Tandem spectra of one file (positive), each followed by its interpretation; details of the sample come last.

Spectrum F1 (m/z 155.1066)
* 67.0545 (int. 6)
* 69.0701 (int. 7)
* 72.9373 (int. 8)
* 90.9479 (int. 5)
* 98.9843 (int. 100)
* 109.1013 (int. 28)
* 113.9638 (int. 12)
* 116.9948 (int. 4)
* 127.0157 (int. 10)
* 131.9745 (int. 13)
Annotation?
Losses from the precursor: CH2O2 to 109.1013. Ion formula probably C9H15O2+. The call may need more than this one scan. Some main peaks are unassigned, so the spectrum may be mixed. tR 558 s.

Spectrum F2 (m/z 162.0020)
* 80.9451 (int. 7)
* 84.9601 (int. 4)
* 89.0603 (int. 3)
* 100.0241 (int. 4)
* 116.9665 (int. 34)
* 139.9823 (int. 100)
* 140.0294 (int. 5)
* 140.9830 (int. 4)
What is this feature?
Likely inorganic or metal-containing ion. tR 558 s.

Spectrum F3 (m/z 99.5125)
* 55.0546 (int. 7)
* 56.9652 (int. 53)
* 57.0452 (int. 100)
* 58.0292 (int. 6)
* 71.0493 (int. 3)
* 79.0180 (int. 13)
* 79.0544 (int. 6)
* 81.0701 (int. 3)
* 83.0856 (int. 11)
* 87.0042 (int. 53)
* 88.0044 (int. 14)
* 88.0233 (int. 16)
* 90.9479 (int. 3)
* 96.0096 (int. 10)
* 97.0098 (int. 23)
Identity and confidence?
Unknown. tR 560 s.

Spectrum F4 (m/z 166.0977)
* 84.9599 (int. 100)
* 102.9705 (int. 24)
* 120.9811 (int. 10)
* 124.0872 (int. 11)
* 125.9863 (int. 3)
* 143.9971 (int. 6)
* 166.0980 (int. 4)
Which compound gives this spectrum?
Losses from the precursor: C2H2O to 124.0872. Ion formula probably C8H12N3O+. The call may need more than this one scan. Some main peaks are unassigned, so the spectrum may be mixed. tR 573 s.

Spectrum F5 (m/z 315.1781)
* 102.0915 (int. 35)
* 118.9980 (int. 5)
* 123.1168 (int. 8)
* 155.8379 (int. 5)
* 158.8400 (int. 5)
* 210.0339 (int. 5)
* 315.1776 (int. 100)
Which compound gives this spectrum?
Unknown. tR 578 s.

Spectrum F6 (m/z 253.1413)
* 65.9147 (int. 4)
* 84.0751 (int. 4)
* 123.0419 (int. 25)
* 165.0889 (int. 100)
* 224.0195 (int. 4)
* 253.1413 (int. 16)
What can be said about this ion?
Assigned ions: 165.0889 C8H14NaO2+, 123.0419 C5H8NaO2+. C12H22NaO4+; most likely C12H22O4 as [M+Na]+. No structure assigned. tR 585 s.
Candidates for C12H22O4 [M+Na]+, with the chance of each: Diisopropyl adipate, CC(C)OC(=O)CCCCC(=O)OC(C)C (0.35) | Diethyl suberate, CCOC(=O)CCCCCCC(=O)OCC (0.05) | CC(COC(=O)C(C)C)COC(=O)C(C)C (0.04) | not listed (0.56)

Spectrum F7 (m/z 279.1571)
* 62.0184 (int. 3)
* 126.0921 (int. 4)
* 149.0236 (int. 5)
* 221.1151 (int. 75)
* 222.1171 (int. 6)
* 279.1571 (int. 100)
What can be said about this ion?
C14H24NaO4+; most likely C14H24O4 as [M+Na]+. No structure assigned. tR 585 s.

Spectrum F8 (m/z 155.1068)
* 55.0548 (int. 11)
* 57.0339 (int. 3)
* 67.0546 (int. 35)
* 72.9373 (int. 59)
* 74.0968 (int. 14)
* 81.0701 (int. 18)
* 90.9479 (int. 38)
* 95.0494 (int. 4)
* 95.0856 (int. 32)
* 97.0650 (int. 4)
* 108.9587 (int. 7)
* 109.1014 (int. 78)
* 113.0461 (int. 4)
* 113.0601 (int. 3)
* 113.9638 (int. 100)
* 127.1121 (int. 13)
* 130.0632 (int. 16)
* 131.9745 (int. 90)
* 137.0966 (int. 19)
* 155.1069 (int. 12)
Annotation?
Losses from the precursor: H2O to 137.0966, CO to 127.1121, CH2O2 to 109.1014, C2H4O2 to 95.0856. Peaks explained: 109.1014 C8H13+, 67.0546 C5H7+. C9H15O2+; most likely C9H14O2 as [M+H]+. No structure assigned. Some main peaks are unassigned, so the spectrum may be mixed. tR 588 s.

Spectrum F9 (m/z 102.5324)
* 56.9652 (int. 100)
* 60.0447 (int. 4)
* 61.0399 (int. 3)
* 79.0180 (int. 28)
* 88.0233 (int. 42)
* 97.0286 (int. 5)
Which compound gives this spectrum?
No annotation. tR 592 s.

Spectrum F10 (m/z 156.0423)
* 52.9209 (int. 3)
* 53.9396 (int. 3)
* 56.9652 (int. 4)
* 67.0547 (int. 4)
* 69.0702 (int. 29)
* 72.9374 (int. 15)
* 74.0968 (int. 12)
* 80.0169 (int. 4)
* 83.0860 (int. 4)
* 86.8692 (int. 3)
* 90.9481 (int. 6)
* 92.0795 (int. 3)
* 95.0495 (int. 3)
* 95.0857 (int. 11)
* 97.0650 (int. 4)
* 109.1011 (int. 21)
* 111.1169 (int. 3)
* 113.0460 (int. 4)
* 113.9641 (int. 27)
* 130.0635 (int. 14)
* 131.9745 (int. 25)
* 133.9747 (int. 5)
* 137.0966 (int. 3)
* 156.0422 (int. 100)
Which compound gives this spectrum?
No annotation. tR 594 s.

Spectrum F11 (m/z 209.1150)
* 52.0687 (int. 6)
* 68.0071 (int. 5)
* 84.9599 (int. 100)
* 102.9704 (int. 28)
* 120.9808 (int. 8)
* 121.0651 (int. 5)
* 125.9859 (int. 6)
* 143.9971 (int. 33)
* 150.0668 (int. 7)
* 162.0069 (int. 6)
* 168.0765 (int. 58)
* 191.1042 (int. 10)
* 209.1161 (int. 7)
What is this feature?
Losses from the precursor: H2O to 191.1042. tR 601 s.

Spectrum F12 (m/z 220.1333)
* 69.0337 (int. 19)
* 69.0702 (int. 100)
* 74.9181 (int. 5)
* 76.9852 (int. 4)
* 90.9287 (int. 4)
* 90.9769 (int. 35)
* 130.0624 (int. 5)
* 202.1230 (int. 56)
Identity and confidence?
Losses from the precursor: H2O to 202.1230. C13H18NO2+; most likely C13H17NO2 as [M+H]+. No structure assigned. tR 604 s.

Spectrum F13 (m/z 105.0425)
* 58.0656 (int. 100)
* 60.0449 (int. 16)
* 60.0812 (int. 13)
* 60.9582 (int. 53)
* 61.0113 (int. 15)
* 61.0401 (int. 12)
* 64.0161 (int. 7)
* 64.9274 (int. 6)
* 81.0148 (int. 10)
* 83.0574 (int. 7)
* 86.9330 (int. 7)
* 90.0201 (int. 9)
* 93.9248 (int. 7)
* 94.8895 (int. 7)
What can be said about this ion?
No annotation. tR 605 s.

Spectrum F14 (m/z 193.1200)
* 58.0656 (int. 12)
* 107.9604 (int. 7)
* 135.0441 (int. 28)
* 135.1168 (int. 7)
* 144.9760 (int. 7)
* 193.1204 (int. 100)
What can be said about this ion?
Ion formula probably C10H18NaO2+. tR 608 s.

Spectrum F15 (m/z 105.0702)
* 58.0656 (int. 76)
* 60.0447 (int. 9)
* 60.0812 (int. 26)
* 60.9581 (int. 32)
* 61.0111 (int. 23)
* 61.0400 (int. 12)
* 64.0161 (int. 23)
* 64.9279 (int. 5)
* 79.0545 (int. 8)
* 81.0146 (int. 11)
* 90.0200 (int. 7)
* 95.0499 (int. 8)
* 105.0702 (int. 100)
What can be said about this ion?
Ion formula probably C8H9+. Another ion of the same compound would help confirm this. tR 623 s.

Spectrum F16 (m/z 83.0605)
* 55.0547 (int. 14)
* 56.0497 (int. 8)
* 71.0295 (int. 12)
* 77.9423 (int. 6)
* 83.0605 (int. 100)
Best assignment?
Losses from the precursor: HCN to 56.0497. C4H7N2+; most likely C4H6N2 as [M+H]+. No structure assigned. tR 624 s.

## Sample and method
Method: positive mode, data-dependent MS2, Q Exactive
Run type: pooled QC
Project: Metabolomics Workbench ST000288 - GNPS - Metabolomic profiling of AML Cell Lines
MassIVE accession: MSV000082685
